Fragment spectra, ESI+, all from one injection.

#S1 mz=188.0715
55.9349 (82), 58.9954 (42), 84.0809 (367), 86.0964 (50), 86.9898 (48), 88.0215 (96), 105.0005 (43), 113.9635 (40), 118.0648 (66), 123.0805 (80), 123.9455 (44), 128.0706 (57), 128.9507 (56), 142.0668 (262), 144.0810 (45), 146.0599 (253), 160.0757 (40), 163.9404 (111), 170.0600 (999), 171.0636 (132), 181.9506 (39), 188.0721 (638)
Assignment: Losses from the precursor: H2O to 170.0600, C2H2O to 146.0599, CH2O2 to 142.0668. Candidate ion formulas, none certain: C11H10NO2+ 0.76. The first would be C11H9NO2 as [M+H]+. Under C11H10NO2+: assigned ions: 170.0600 C11H8NO+, 160.0757 C10H10NO+, 146.0599 C9H8NO+, 144.0810 C10H10N+, 118.0648 C8H8N+. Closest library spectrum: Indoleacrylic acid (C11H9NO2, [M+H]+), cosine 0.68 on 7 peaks; too weak to name it. RT = 93 s

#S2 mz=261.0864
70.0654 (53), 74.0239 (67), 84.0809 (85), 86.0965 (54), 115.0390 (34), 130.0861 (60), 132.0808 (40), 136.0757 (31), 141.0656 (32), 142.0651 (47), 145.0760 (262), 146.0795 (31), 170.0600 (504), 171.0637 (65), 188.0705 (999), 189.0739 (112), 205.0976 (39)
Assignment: Likely formula C13H12N2O4 ([M+H]+, ion C13H13N2O4+). Estimated probability 0.80. RT = 93 s.
Peaks: 188.0705 C11H10NO2+ loss of C2H3NO2; 170.0600 C11H8NO+ loss of C2H5NO3; 145.0760 C9H9N2+; 142.0651 C10H8N+; 132.0808 C9H10N+; 74.0239 C2H4NO2+; 70.0654 C4H8N+
Ranked candidates for C13H12N2O4 [M+H]+: O=C(O)C1Cc2c([nH]c3ccccc23)C(C(=O)O)N1: 0.20; O=CC(=O)NC(Cc1c[nH]c2ccccc12)C(=O)O (in silico): 0.13; none of these: 0.67

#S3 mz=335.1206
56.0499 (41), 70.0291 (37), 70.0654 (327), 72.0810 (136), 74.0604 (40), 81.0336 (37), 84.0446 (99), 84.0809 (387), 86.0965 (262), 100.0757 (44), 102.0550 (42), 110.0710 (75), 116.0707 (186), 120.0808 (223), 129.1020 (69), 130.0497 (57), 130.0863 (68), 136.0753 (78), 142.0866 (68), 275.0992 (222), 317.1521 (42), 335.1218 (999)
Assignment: Losses from the precursor: C2H4O2 to 275.0992. Small ions: 142.0866 C7H12NO2+, 130.0497 C5H8NO3+, 120.0808 C8H10N+, 116.0707 C5H10NO2+, 102.0550 C4H8NO2+, 86.0965 C5H12N+, 84.0809 C5H10N+, 84.0446 C4H6NO+, 74.0604 C3H8NO+, 72.0810 C4H10N+, 70.0654 C4H8N+, 70.0291 C3H4NO+, 56.0499 C3H6N+. Commonly read as 120.0808 (phenylalanine immonium), 86.0965 (leucine or isoleucine immonium), 84.0809 (lysine or pipecolate immonium), though other structures fit. RT = 93 s

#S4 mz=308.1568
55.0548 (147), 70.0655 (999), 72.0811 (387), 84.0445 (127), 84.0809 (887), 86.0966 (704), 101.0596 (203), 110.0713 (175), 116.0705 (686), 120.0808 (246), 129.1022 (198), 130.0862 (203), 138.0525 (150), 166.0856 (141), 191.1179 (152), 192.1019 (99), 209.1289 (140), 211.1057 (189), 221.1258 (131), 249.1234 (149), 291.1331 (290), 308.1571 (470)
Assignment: Likely formula C13H23N3O4 ([M+Na]+, ion C13H23N3NaO4+). A better scan would help confirm this. Estimated probability 0.76. RT = 94 s.
Peaks: 308.1571 precursor; 291.1331 C13H20N2NaO4+ loss of NH3; 249.1234 C13H17N2O3+ loss of H6NNaO; 221.1258 C10H18N2NaO2+ loss of C3H5NO2; 211.1057 C8H16N2NaO3+ loss of C5H7NO; 209.1289 C11H17N2O2+ loss of C2H6NNaO2; 192.1019 C11H14NO2+; 191.1179 C11H15N2O+; 166.0856 C9H12NO2+; 138.0525 C5H9NNaO2+; 129.1022 C6H13N2O+; 120.0808 C8H10N+; 116.0705 C5H10NO2+; 110.0713 C5H8N3+; 101.0596 C5H9O2+; 86.0966 C5H12N+; 84.0809 C5H10N+; 84.0445 C4H6NO+; 72.0811 C4H10N+; 70.0655 C4H8N+; 55.0548 C4H7+

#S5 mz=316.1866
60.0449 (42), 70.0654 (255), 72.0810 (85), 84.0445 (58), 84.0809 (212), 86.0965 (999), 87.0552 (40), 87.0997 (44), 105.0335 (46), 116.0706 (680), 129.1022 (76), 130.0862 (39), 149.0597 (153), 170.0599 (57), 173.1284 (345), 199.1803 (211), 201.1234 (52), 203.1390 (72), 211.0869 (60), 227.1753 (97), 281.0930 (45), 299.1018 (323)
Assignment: Tentatively Ser-Leu-Pro, CC(C)CC(NC(=O)C(N)CO)C(=O)N1CCCC1C(=O)O or a related isomer (C14H25N3O5, [M+H]+). Estimated probability 0.52. RT = 94 s.
Peaks: 227.1753 C12H23N2O2+ loss of C2H3NO3; 203.1390 C9H19N2O3+; 201.1234 C9H17N2O3+; 199.1803 C11H23N2O+; 173.1284 C8H17N2O2+; 170.0599 C11H8NO+; 149.0597 C9H9O2+; 129.1022 C6H13N2O+; 116.0706 C5H10NO2+; 105.0335 C7H5O+; 87.0552 C3H7N2O+; 86.0965 C5H12N+; 84.0809 C5H10N+; 84.0445 C4H6NO+; 72.0810 C4H10N+; 70.0654 C4H8N+; 60.0449 C2H6NO+
Ranked candidates for C14H25N3O5 [M+H]+: Ser-Ile-Pro, CCC(C)C(NC(=O)C(N)CO)C(=O)N1CCCC1C(=O)O: 0.17; Ser-Leu-Pro, CC(C)CC(NC(=O)C(N)CO)C(=O)N1CCCC1C(=O)O: 0.05; Ile-Ser-Pro, CCC(C)C(N)C(=O)NC(CO)C(=O)N1CCCC1C(=O)O: 0.05; none of these: 0.73

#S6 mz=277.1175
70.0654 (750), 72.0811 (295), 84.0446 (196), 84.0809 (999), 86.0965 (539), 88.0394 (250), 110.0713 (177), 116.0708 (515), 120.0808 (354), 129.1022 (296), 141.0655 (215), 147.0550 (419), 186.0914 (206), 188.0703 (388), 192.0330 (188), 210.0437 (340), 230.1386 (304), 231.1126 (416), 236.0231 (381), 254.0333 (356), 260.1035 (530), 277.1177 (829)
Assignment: Likely formula C14H16N2O4 ([M+H]+, ion C14H17N2O4+). Estimated probability 0.72. RT = 95 s.
Peaks: 277.1177 precursor; 231.1126 C13H15N2O2+ loss of CH2O2; 188.0703 C11H10NO2+ loss of C3H7NO2; 186.0914 C12H12NO+ loss of C2H5NO3; 147.0550 C8H7N2O+; 141.0655 C6H9N2O2+; 129.1022 C6H13N2O+; 120.0808 C8H10N+; 116.0708 C5H10NO2+; 88.0394 C3H6NO2+; 86.0965 C5H12N+; 84.0809 C5H10N+; 84.0446 C4H6NO+; 72.0811 C4H10N+; 70.0654 C4H8N+

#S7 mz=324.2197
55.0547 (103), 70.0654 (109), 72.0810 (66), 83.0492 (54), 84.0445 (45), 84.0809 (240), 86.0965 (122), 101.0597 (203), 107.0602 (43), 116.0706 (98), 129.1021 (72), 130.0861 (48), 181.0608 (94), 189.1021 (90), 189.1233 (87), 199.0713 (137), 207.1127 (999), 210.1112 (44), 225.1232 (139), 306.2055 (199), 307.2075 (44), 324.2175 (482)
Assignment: Small ions: 116.0706 C5H10NO2+, 86.0965 C5H12N+, 84.0809 C5H10N+, 72.0810 C4H10N+, 70.0654 C4H8N+, 55.0547 C4H7+. Commonly read as 84.0809 (lysine or pipecolate immonium), though other structures fit. RT = 96 s

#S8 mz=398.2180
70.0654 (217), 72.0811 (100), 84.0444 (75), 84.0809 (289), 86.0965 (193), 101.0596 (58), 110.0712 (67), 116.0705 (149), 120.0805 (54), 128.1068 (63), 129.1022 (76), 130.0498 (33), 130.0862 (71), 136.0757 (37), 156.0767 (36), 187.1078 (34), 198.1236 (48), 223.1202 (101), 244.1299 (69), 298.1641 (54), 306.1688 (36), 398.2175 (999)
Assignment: Small ions: 130.0498 C5H8NO3+, 120.0805 C8H10N+, 116.0705 C5H10NO2+, 86.0965 C5H12N+, 84.0809 C5H10N+, 84.0444 C4H6NO+, 72.0811 C4H10N+, 70.0654 C4H8N+. Commonly read as 120.0805 (phenylalanine immonium), 86.0965 (leucine or isoleucine immonium), 84.0809 (lysine or pipecolate immonium), though other structures fit. RT = 97 s

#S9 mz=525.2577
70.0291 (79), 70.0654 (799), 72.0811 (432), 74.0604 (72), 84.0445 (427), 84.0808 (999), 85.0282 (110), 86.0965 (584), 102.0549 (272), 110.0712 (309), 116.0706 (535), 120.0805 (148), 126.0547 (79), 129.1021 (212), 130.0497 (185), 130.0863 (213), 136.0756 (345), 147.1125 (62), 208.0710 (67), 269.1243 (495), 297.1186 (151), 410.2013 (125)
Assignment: Small ions: 147.1125 C6H15N2O2+, 130.0497 C5H8NO3+, 120.0805 C8H10N+, 116.0706 C5H10NO2+, 102.0549 C4H8NO2+, 86.0965 C5H12N+, 85.0282 C4H5O2+, 84.0808 C5H10N+, 84.0445 C4H6NO+, 74.0604 C3H8NO+, 72.0811 C4H10N+, 70.0654 C4H8N+, 70.0291 C3H4NO+. Commonly read as 86.0965 (leucine or isoleucine immonium), 84.0808 (lysine or pipecolate immonium), 84.0445 (glutamate or glutamine fragment), though other structures fit. RT = 98 s

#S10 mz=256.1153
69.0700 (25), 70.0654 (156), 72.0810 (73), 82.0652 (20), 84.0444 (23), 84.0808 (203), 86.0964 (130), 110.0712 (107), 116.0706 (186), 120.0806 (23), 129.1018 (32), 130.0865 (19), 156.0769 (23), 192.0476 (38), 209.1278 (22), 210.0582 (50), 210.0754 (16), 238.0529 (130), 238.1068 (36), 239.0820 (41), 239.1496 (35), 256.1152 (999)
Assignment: Tentative composition C10H19NNaO5+. Estimated probability 0.76. RT = 99 s.
Peaks: 256.1152 precursor; 120.0806 C8H10N+; 116.0706 C5H10NO2+; 86.0964 C5H12N+; 84.0808 C5H10N+; 84.0444 C4H6NO+; 82.0652 C5H8N+; 72.0810 C4H10N+; 70.0654 C4H8N+; 69.0700 C5H9+
Ranked candidates for C10H19NO5 [M+Na]+: Hopantenic acid, CC(C)(CO)C(O)C(=O)NCCCC(=O)O: 0.43; none of these: 0.57

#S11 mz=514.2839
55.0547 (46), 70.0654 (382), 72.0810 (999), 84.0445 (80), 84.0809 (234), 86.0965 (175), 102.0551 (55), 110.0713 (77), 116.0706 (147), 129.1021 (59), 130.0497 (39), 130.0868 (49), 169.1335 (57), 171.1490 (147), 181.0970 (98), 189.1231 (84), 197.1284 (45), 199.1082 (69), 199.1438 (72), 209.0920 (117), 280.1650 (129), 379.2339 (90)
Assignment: Likely formula C23H39N5O8 ([M+H]+, ion C23H40N5O8+). A better scan would help confirm this. Estimated probability 0.84. RT = 99 s.
Peaks: 280.1650 C14H22N3O3+; 209.0920 C10H13N2O3+; 199.1438 C10H19N2O2+; 199.1082 C9H15N2O3+; 197.1284 C10H17N2O2+; 189.1231 C8H17N2O3+; 181.0970 C9H13N2O2+; 171.1490 C9H19N2O+; 169.1335 C9H17N2O+; 129.1021 C6H13N2O+; 116.0706 C5H10NO2+; 110.0713 C5H8N3+; 102.0551 C4H8NO2+; 86.0965 C5H12N+; 84.0809 C5H10N+; 84.0445 C4H6NO+; 72.0810 C4H10N+; 70.0654 C4H8N+; 55.0547 C4H7+
Ranked candidates for C23H39N5O8 [M+H]+: CC(C)C(N)C(=O)N1CCCC1C(=O)NC(C(=O)N1CCCC1C(=O)NC(C(=O)O)C(C)O)C(C)O (in silico): 0.15; none of these: 0.85

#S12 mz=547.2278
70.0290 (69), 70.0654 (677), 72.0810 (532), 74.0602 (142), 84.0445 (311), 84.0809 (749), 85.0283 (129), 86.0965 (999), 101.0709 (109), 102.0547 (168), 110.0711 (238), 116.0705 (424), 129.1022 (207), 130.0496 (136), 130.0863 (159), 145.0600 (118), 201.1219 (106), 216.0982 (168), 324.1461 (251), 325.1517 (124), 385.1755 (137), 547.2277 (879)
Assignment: Losses from the precursor: C6H10O5 to 385.1755. Small ions: 145.0600 C5H9N2O3+, 130.0496 C5H8NO3+, 116.0705 C5H10NO2+, 102.0547 C4H8NO2+, 101.0709 C4H9N2O+, 86.0965 C5H12N+, 85.0283 C4H5O2+, 84.0809 C5H10N+, 84.0445 C4H6NO+, 74.0602 C3H8NO+, 72.0810 C4H10N+, 70.0654 C4H8N+, 70.0290 C3H4NO+. Commonly read as 86.0965 (leucine or isoleucine immonium), 84.0809 (lysine or pipecolate immonium), 84.0445 (glutamate or glutamine fragment), though other structures fit. Candidate ion formulas, none certain: C27H35N2O10+ 0.08. RT = 100 s

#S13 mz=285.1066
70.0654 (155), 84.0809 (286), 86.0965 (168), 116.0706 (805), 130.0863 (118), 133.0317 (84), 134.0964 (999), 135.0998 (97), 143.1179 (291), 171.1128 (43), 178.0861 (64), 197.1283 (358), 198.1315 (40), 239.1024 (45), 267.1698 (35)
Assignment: Candidate ion formulas, none certain: C12H17N2O6+ 0.73. The first would be C12H16N2O6 as [M+H]+. Under C12H17N2O6+: assigned ions: 239.1024 C11H15N2O4+, 197.1283 C10H17N2O2+, 178.0861 C10H12NO2+, 171.1128 C8H15N2O2+, 134.0964 C9H12N+, 116.0706 C5H10NO2+, 86.0965 C5H12N+, 84.0809 C5H10N+, 70.0654 C4H8N+. RT = 100 s

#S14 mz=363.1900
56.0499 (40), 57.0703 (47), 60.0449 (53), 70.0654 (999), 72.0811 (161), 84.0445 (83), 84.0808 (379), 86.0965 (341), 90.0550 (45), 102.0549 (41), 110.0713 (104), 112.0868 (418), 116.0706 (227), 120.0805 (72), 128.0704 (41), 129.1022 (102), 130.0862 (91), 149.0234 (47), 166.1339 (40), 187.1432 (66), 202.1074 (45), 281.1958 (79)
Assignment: Tentative composition C19H27N2O5+. This ion alone may not settle the call. Estimated probability 0.80. RT = 100 s.
Peaks: 202.1074 C9H16NO4+; 187.1432 C9H19N2O2+; 149.0234 C8H5O3+; 129.1022 C6H13N2O+; 128.0704 C6H10NO2+; 120.0805 C8H10N+; 116.0706 C5H10NO2+; 102.0549 C4H8NO2+; 90.0550 C3H8NO2+; 86.0965 C5H12N+; 84.0808 C5H10N+; 84.0445 C4H6NO+; 72.0811 C4H10N+; 70.0654 C4H8N+; 60.0449 C2H6NO+; 57.0703 C4H9+

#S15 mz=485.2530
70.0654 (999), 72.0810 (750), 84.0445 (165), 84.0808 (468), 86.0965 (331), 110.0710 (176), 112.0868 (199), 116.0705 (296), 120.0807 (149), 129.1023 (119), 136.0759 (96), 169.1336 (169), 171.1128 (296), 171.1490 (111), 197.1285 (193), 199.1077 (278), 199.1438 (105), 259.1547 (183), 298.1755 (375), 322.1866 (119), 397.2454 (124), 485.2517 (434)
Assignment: Tentatively Arg-Phe-Tyr, NC(N)=NCCCC(N)C(=O)NC(Cc1ccccc1)C(=O)NC(Cc1ccc(O)cc1)C(=O)O or a related isomer (C24H32N6O5, [M+H]+). Estimated probability 0.53. RT = 100 s.
Peaks: 485.2517 precursor; 322.1866 C15H24N5O3+; 298.1755 C14H24N3O4+; 199.1438 C10H19N2O2+; 199.1077 C9H15N2O3+; 197.1285 C10H17N2O2+; 171.1490 C9H19N2O+; 171.1128 C8H15N2O2+; 169.1336 C9H17N2O+; 136.0759 C8H10NO+; 129.1023 C6H13N2O+; 120.0807 C8H10N+; 116.0705 C5H10NO2+; 112.0868 C5H10N3+; 110.0710 C5H8N3+; 86.0965 C5H12N+; 84.0808 C5H10N+; 84.0445 C4H6NO+; 72.0810 C4H10N+; 70.0654 C4H8N+
Ranked candidates for C24H32N6O5 [M+H]+: Arg-Phe-Tyr, NC(N)=NCCCC(N)C(=O)NC(Cc1ccccc1)C(=O)NC(Cc1ccc(O)cc1)C(=O)O: 0.53; none of these: 0.47

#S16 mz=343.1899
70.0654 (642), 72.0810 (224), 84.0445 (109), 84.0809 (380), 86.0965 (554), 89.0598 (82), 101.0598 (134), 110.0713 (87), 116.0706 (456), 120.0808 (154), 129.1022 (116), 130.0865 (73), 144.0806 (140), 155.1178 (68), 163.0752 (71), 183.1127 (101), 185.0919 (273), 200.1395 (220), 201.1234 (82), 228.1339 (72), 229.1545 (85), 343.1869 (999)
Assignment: Small ions: 144.0806 C10H10N+, 120.0808 C8H10N+, 116.0706 C5H10NO2+, 89.0598 C4H9O2+, 86.0965 C5H12N+, 84.0809 C5H10N+, 84.0445 C4H6NO+, 72.0810 C4H10N+, 70.0654 C4H8N+. Commonly read as 120.0808 (phenylalanine immonium), 86.0965 (leucine or isoleucine immonium), 84.0809 (lysine or pipecolate immonium), though other structures fit. RT = 101 s

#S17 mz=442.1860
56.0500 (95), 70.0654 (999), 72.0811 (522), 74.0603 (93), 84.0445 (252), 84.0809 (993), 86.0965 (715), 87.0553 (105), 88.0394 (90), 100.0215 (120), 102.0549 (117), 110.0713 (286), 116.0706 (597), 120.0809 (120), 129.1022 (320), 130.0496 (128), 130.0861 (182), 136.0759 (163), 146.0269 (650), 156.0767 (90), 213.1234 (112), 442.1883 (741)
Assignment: Small ions: 136.0759 C8H10NO+, 130.0496 C5H8NO3+, 120.0809 C8H10N+, 116.0706 C5H10NO2+, 102.0549 C4H8NO2+, 88.0394 C3H6NO2+, 87.0553 C3H7N2O+, 86.0965 C5H12N+, 84.0809 C5H10N+, 84.0445 C4H6NO+, 74.0603 C3H8NO+, 72.0811 C4H10N+, 70.0654 C4H8N+, 56.0500 C3H6N+. Commonly read as 136.0759 (tyrosine immonium), 86.0965 (leucine or isoleucine immonium), 84.0809 (lysine or pipecolate immonium), though other structures fit. RT = 101 s

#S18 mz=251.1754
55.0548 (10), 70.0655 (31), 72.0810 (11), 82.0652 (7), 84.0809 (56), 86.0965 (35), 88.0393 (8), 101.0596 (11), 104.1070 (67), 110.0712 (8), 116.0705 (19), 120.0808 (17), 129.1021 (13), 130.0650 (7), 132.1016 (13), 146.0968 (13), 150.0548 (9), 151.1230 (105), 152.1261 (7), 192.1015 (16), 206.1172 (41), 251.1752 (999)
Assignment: Tentative composition C14H23N2O2+. The call may need more than this one scan. Estimated probability 0.67. RT = 102 s.
Peaks: 251.1752 precursor; 206.1172 C12H16NO2+ loss of C2H7N; 192.1015 C11H14NO2+ loss of C3H9N; 151.1230 C9H15N2+; 150.0548 C8H8NO2+; 146.0968 C10H12N+; 132.1016 C6H14NO2+; 130.0650 C9H8N+; 129.1021 C6H13N2O+; 120.0808 C8H10N+; 116.0705 C5H10NO2+; 104.1070 C5H14NO+; 101.0596 C5H9O2+; 88.0393 C3H6NO2+; 86.0965 C5H12N+; 84.0809 C5H10N+; 82.0652 C5H8N+; 72.0810 C4H10N+; 70.0655 C4H8N+; 55.0548 C4H7+
Ranked candidates for C14H24N2O3 [M+H-H2O]+: tert-butyl 3-(cyclopropylcarbamoyl)piperidine-1-carboxylate, CC(C)(C)OC(=O)N1CCCC(C(=O)NC2CC2)C1: 0.10; none of these: 0.90

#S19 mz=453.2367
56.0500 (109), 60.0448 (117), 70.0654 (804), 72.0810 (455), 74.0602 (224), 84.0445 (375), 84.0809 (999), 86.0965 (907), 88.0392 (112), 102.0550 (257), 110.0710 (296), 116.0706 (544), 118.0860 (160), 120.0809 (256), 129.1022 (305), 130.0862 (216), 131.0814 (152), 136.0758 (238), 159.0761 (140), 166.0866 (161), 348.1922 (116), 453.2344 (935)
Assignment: Small ions: 159.0761 C6H11N2O3+, 120.0809 C8H10N+, 118.0860 C5H12NO2+, 116.0706 C5H10NO2+, 102.0550 C4H8NO2+, 88.0392 C3H6NO2+, 86.0965 C5H12N+, 84.0809 C5H10N+, 84.0445 C4H6NO+, 74.0602 C3H8NO+, 72.0810 C4H10N+, 70.0654 C4H8N+, 60.0448 C2H6NO+, 56.0500 C3H6N+. Commonly read as 120.0809 (phenylalanine immonium), 86.0965 (leucine or isoleucine immonium), 84.0809 (lysine or pipecolate immonium), though other structures fit. Candidate ion formulas, none certain: C26H33N2O5+ 0.27. RT = 102 s

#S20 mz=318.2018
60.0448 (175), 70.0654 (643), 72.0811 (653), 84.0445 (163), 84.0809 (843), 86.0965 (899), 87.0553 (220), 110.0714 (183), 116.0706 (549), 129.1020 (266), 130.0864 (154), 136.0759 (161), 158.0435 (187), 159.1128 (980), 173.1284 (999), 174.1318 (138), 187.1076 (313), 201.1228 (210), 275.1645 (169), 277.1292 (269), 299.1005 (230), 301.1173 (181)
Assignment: Tentatively Ser-Val-Leu, CC(C)CC(NC(=O)C(NC(=O)C(N)CO)C(C)C)C(=O)O or a related isomer (C14H27N3O5, [M+H]+). Class: Carboxylic acids and derivatives. Estimated probability 0.51. RT = 102 s.
Peaks: 201.1228 C9H17N2O3+; 187.1076 C8H15N2O3+; 173.1284 C8H17N2O2+; 159.1128 C7H15N2O2+; 136.0759 C8H10NO+; 129.1020 C6H13N2O+; 116.0706 C5H10NO2+; 110.0714 C5H8N3+; 87.0553 C3H7N2O+; 86.0965 C5H12N+; 84.0809 C5H10N+; 84.0445 C4H6NO+; 72.0811 C4H10N+; 70.0654 C4H8N+; 60.0448 C2H6NO+
Ranked candidates for C14H27N3O5 [M+H]+: Ser-Val-Ile, CCC(C)C(NC(=O)C(NC(=O)C(N)CO)C(C)C)C(=O)O: 0.20; Ser-Val-Leu, CC(C)CC(NC(=O)C(NC(=O)C(N)CO)C(C)C)C(=O)O: 0.15; Ser-Leu-Val, CC(C)CC(NC(=O)C(N)CO)C(=O)NC(C(=O)O)C(C)C: 0.07; none of these: 0.58

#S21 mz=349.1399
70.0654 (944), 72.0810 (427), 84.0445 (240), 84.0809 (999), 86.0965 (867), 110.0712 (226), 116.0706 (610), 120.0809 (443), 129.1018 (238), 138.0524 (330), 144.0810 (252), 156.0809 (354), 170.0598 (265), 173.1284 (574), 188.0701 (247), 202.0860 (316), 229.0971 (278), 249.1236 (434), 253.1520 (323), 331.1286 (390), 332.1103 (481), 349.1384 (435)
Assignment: Likely formula C17H20N2O6 ([M+H]+, ion C17H21N2O6+). Estimated probability 0.85. RT = 102 s.
Peaks: 349.1384 precursor; 332.1103 C17H18NO6+ loss of NH3; 331.1286 C17H19N2O5+ loss of H2O; 249.1236 C13H17N2O3+; 229.0971 C13H13N2O2+; 202.0860 C12H12NO2+; 188.0701 C11H10NO2+; 170.0598 C11H8NO+; 156.0809 C11H10N+; 144.0810 C10H10N+; 129.1018 C6H13N2O+; 120.0809 C8H10N+; 116.0706 C5H10NO2+; 86.0965 C5H12N+; 84.0809 C5H10N+; 84.0445 C4H6NO+; 72.0810 C4H10N+; 70.0654 C4H8N+

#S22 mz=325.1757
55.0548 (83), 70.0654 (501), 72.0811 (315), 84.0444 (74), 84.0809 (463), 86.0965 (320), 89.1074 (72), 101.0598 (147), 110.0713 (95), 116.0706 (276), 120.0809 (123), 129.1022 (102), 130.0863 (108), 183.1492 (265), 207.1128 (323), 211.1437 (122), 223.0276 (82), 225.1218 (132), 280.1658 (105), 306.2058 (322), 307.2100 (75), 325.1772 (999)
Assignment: Tentative composition C16H25N2O5+. A better scan would help confirm this. Estimated probability 0.78. RT = 103 s.
Peaks: 325.1772 precursor; 225.1218 C11H17N2O3+; 211.1437 C11H19N2O2+; 207.1128 C11H15N2O2+; 183.1492 C10H19N2O+; 129.1022 C6H13N2O+; 120.0809 C8H10N+; 116.0706 C5H10NO2+; 101.0598 C5H9O2+; 89.1074 C4H13N2+; 86.0965 C5H12N+; 84.0809 C5H10N+; 84.0444 C4H6NO+; 72.0811 C4H10N+; 70.0654 C4H8N+; 55.0548 C4H7+

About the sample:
Organism: Mus musculus
MS platform: Q Exactive
Material: feces
Strain: C57BL/6N
Method: C18 UHPLC, Q Exactive, positive mode
Study: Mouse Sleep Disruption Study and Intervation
